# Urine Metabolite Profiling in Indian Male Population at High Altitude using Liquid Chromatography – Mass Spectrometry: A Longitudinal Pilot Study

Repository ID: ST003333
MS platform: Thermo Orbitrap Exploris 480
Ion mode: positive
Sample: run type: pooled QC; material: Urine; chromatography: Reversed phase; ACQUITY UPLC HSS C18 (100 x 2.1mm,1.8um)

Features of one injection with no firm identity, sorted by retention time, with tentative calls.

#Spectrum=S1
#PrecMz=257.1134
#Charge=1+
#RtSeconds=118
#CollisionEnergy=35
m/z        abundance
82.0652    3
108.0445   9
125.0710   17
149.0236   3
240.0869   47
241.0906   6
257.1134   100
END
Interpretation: Tentatively 1-(beta-Ribofuranosyl)-1,4-dihydronicotinamide, NC(=O)C1=CN(C2OC(CO)C(O)C2O)C=CC1 (C11H16N2O5, [M+H]+).
Ranked candidates for C11H16N2O5 [M+H]+: 0.58 1-(beta-Ribofuranosyl)-1,4-dihydronicotinamide, NC(=O)C1=CN(C2OC(CO)C(O)C2O)C=CC1 | 0.03 NC(=O)C1=CN(C2(O)COC(CO)C2O)C=CC1 | 0.39 none of these
Fragment ions: 82.0652 C5H8N+ | 108.0445 C6H6NO+ | 125.0710 C6H9N2O+ | 149.0236 C8H5O3+ | 240.0869 C11H14NO5+ (loss of NH3) | 257.1134 C11H17N2O5+ precursor

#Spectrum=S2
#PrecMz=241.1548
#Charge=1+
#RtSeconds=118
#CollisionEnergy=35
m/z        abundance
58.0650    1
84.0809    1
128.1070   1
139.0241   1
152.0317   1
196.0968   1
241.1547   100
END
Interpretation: The ion is C12H21N2O3+. A better scan would help confirm this.
Fragment ions: 58.0650 C3H8N+ | 84.0809 C5H10N+ | 128.1070 C7H14NO+ | 196.0968 C10H14NO3+ (loss of C2H7N) | 241.1547 C12H21N2O3+ precursor

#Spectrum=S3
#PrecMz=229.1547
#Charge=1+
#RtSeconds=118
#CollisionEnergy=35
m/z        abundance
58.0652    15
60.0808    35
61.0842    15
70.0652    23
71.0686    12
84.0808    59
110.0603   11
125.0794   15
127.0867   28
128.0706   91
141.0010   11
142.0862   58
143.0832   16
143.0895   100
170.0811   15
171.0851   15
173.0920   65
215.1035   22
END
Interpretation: The ion is C11H21N2O3+. Class: Carboxylic acids and derivatives. A better scan would help confirm this.
Fragment ions: 58.0652 C3H8N+ | 60.0808 C3H10N+ | 70.0652 C4H8N+ | 84.0808 C5H10N+ | 110.0603 C6H8NO+ | 127.0867 C6H11N2O+ | 128.0706 C6H10NO2+ | 142.0862 C7H12NO2+ (loss of C4H9NO) | 170.0811 C8H12NO3+ (loss of C3H9N) | 173.0920 C7H13N2O3+ (loss of C4H8)

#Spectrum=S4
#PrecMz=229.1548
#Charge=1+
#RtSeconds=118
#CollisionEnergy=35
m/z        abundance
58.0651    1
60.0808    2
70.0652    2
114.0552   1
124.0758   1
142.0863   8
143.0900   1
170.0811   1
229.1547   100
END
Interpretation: [M]+ of C11H21N2O3, probably Tmap, CC(C(=O)N1CCCC1C(=O)[O-])[N+](C)(C)C. Class: Carboxylic acids and derivatives.
Ranked candidates for C11H20N2O3 [M]+: 0.71 Tmap, CC(C(=O)N1CCCC1C(=O)[O-])[N+](C)(C)C | 0.29 none of these
Fragment ions: 58.0651 C3H8N+ | 60.0808 C3H10N+ protonated trimethylamine | 70.0652 C4H8N+ pyrrolinium (proline/pyrrolidine immonium) | 114.0552 C5H8NO2+ | 124.0758 C7H10NO+ | 142.0863 C7H12NO2+ (loss of C4H9NO) | 170.0811 C8H12NO3+ (loss of C3H9N) | 229.1547 C11H21N2O3+ precursor

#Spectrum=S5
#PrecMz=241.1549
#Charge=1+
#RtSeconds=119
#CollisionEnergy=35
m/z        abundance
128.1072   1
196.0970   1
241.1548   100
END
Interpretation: Likely formula C12H20N2O3 ([M+H]+, ion C12H21N2O3+). A better scan would help confirm this.
Fragment ions: 128.1072 C7H14NO+ | 196.0970 C10H14NO3+ (loss of C2H7N) | 241.1548 C12H21N2O3+ precursor

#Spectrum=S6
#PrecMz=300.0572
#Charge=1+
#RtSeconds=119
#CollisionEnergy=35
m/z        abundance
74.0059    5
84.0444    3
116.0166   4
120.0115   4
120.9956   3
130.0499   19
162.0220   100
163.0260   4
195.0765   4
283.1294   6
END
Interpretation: Likely formula C9H17NO6S2 ([M+H]+, ion C9H18NO6S2+). Class: Carboxylic acids and derivatives. A better scan would help confirm this.
Fragment ions: 74.0059 C2H4NS+ | 120.0115 C3H6NO2S+ | 130.0499 C5H8NO3+ | 162.0220 C5H8NO3S+

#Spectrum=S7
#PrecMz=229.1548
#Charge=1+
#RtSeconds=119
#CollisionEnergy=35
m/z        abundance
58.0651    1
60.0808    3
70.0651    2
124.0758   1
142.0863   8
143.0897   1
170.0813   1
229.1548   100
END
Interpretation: [M]+ of C11H21N2O3, probably Tmap, CC(C(=O)N1CCCC1C(=O)[O-])[N+](C)(C)C. Class: Carboxylic acids and derivatives.
Ranked candidates for C11H20N2O3 [M]+: 0.71 Tmap, CC(C(=O)N1CCCC1C(=O)[O-])[N+](C)(C)C | 0.29 none of these
Fragment ions: 58.0651 C3H8N+ | 60.0808 C3H10N+ protonated trimethylamine | 70.0651 C4H8N+ pyrrolinium (proline/pyrrolidine immonium) | 124.0758 C7H10NO+ | 142.0863 C7H12NO2+ (loss of C4H9NO) | 170.0813 C8H12NO3+ (loss of C3H9N) | 229.1548 C11H21N2O3+ precursor

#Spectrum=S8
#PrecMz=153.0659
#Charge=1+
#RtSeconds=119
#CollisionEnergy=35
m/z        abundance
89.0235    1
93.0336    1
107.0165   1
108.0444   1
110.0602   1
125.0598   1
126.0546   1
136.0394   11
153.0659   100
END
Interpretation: [M+H]+ of C7H8N2O2, probably N1-Methyl-2-pyridone-5-carboxamide, Cn1cc(C(N)=O)ccc1=O.
Ranked candidates for C7H8N2O2 [M+H]+: 0.85 N1-Methyl-2-pyridone-5-carboxamide, Cn1cc(C(N)=O)ccc1=O | 0.15 none of these
Fragment ions: 93.0336 C6H5O+ (loss of CH4N2O) | 108.0444 C6H6NO+ (loss of CH3NO) | 110.0602 C6H8NO+ (loss of HNCO) | 126.0546 C6H8NO2+ (loss of HCN) | 136.0394 C7H6NO2+ (loss of NH3) | 153.0659 C7H9N2O2+ precursor
